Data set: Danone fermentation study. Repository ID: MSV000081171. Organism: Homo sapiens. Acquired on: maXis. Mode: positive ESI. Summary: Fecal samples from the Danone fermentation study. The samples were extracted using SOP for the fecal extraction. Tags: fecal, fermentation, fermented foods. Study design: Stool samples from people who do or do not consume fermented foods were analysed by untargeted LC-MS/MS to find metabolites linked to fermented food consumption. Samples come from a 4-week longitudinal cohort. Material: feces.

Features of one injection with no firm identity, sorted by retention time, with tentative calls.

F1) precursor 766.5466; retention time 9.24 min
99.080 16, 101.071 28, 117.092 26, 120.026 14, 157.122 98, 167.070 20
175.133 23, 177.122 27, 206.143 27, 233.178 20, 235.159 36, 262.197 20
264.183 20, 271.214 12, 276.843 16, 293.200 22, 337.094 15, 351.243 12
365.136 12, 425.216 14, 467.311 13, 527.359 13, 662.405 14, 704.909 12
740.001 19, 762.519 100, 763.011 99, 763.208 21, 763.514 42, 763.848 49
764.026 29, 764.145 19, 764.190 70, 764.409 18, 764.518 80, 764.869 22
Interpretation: Low-mass fragments fit 157.122 C9H17O2+, 117.092 C6H13O2+, 101.071 C4H9N2O+.

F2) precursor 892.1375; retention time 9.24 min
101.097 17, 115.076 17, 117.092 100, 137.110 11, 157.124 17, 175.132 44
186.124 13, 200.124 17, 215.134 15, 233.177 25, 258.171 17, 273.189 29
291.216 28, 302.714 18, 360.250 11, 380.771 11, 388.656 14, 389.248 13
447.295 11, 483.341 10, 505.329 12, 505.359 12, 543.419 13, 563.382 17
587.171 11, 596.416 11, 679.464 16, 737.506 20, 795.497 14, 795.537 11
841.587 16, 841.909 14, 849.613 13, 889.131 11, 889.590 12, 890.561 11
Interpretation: Low-mass fragments fit 115.076 C6H11O2+, 101.097 C6H13O+.

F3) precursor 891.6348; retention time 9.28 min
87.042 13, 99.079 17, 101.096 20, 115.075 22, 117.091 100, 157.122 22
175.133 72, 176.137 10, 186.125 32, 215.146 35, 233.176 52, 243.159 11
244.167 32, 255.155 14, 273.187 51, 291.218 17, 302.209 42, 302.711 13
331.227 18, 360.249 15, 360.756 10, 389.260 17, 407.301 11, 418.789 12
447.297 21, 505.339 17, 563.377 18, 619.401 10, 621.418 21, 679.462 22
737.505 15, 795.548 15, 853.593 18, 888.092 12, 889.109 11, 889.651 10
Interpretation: Low-mass fragments fit 115.075 C6H11O2+, 101.096 C6H13O+.

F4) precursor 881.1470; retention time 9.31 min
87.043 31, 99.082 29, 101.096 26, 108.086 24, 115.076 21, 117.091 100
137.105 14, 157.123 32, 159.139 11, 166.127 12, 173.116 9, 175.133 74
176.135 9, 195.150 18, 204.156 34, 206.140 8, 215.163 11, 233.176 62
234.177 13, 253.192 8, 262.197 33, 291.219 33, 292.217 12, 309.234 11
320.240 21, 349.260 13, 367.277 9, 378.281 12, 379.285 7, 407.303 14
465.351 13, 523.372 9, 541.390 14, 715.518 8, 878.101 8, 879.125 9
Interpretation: Low-mass fragments fit 159.139 C9H19O2+, 157.123 C9H17O2+, 117.091 C6H13O2+, 115.076 C6H11O2+, 101.096 C6H13O+.

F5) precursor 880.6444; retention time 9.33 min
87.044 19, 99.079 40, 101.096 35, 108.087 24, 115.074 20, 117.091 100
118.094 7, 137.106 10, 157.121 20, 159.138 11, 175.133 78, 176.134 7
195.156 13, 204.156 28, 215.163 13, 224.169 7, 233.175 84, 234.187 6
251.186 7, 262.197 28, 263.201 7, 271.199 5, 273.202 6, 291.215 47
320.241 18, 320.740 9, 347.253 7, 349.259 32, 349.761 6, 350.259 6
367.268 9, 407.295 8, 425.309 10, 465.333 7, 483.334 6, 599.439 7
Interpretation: Low-mass fragments fit 159.138 C9H19O2+, 117.091 C6H13O2+, 101.096 C6H13O+, 87.044 C4H7O2+.

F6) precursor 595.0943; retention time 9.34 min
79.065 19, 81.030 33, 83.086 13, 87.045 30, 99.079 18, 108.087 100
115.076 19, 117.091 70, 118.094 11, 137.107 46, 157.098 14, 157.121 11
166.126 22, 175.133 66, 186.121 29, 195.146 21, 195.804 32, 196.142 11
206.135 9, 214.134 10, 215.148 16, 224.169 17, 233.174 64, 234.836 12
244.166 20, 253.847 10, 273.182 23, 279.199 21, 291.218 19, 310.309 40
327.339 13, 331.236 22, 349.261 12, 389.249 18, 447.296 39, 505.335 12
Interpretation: Low-mass fragments fit 117.091 C6H13O2+, 83.086 C6H11+.

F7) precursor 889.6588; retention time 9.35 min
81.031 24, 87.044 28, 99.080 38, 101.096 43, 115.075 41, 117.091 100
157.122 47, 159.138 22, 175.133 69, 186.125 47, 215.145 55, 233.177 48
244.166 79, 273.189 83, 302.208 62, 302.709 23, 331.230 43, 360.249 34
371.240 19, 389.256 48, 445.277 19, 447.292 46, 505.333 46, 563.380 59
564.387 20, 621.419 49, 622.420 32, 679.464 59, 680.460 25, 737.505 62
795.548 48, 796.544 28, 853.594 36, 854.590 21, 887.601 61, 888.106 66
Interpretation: Low-mass fragments fit 159.138 C9H19O2+, 117.091 C6H13O2+, 101.096 C6H13O+, 87.044 C4H7O2+.

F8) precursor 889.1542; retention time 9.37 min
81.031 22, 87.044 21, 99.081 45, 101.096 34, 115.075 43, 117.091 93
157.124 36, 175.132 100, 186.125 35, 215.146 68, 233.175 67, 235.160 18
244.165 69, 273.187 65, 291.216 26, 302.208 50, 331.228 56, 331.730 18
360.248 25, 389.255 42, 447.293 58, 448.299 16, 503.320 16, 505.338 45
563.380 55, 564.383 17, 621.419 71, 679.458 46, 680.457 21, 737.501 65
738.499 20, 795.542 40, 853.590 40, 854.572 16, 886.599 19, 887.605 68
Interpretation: Low-mass fragments fit 115.075 C6H11O2+, 101.096 C6H13O+, 87.044 C4H7O2+.

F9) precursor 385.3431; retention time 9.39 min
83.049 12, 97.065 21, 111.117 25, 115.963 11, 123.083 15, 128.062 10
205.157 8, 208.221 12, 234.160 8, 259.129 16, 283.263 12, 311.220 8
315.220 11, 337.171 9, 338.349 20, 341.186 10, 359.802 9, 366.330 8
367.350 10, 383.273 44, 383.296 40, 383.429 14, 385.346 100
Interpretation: Low-mass fragments fit 111.117 C8H15+, 97.065 C6H9O+.

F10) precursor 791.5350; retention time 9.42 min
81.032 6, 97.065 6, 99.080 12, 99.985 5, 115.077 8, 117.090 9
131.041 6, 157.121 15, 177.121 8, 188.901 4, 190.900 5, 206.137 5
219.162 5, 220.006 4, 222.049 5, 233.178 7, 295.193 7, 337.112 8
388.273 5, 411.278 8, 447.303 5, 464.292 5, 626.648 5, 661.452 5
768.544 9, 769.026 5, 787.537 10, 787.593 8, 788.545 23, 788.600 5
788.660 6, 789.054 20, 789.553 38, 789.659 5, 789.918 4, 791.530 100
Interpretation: Low-mass fragments fit 99.080 C6H11O+, 97.065 C6H9O+.

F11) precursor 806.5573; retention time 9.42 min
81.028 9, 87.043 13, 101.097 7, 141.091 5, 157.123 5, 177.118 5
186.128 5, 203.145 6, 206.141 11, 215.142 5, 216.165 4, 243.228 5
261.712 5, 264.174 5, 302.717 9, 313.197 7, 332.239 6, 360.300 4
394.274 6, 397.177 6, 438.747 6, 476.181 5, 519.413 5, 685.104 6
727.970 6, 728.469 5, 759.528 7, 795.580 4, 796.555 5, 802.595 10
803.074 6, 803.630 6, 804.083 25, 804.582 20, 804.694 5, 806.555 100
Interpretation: Low-mass fragments fit 157.123 C9H17O2+, 141.091 C8H13O2+.

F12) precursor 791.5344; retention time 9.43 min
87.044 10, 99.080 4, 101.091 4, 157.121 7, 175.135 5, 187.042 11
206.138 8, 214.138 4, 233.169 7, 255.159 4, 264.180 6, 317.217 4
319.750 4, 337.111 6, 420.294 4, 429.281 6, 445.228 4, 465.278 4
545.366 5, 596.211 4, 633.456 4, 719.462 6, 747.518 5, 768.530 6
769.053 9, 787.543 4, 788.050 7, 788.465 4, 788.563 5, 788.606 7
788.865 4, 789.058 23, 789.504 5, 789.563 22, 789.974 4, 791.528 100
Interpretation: Low-mass fragments fit 99.080 C6H11O+, 87.044 C4H7O2+.

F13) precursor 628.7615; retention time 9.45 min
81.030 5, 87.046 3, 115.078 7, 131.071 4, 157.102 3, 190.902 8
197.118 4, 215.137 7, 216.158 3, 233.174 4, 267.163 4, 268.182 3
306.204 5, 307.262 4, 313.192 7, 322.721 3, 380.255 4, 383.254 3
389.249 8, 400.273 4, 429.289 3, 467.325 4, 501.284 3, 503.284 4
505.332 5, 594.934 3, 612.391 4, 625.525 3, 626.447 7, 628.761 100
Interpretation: Likely inorganic or metal-containing ion. A better scan would help confirm this.

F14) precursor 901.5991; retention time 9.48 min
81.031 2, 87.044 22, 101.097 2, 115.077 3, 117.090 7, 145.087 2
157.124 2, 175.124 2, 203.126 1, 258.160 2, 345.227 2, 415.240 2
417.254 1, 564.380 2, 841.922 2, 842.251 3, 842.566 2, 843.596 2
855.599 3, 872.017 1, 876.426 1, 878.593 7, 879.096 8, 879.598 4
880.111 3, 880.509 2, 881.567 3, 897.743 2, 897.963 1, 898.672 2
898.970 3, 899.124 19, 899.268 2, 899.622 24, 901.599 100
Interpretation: Low-mass fragments fit 145.087 C7H13O3+, 87.044 C4H7O2+.

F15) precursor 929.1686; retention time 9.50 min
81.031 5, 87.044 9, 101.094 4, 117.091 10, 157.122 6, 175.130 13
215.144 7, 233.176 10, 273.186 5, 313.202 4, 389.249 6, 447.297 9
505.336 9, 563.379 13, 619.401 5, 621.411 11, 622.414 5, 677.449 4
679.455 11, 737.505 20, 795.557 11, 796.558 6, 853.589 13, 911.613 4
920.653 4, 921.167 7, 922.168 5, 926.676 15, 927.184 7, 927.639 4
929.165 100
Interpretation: Low-mass fragments fit 117.091 C6H13O2+, 87.044 C4H7O2+.

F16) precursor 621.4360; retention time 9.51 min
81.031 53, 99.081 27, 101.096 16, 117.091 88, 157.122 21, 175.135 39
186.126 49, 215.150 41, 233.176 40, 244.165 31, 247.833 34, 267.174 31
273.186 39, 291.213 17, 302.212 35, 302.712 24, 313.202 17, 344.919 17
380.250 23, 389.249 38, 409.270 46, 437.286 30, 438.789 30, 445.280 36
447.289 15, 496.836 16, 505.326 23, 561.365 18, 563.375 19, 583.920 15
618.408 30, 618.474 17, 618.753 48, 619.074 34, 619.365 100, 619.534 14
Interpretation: Low-mass fragments fit 117.091 C6H13O2+, 101.096 C6H13O+, 99.081 C6H11O+.
